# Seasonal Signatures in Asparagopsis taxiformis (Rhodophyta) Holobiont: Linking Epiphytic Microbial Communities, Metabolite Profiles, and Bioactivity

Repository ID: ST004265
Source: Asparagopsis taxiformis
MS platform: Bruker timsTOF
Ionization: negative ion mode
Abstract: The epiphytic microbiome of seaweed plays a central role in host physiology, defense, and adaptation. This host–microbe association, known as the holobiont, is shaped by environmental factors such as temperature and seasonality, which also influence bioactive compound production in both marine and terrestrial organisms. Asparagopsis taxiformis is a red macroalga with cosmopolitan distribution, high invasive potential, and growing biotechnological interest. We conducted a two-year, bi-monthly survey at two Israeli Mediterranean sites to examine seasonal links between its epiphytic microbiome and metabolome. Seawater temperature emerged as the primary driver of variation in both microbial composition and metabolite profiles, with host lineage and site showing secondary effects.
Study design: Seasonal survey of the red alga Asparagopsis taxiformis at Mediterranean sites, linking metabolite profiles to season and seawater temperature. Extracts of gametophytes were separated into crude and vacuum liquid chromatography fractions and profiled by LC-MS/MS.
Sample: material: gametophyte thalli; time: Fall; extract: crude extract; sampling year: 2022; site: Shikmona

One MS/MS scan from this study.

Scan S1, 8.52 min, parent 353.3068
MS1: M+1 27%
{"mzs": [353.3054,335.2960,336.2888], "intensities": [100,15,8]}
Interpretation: C22H41O3-; most likely C22H42O3 as [M-H]-. No structure assigned. This scan alone may not settle the call. Confidence 0.74.
Peak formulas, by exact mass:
353.3054 = C22H41O3- precursor
335.2960 = C22H39O2- (loss of H2O)
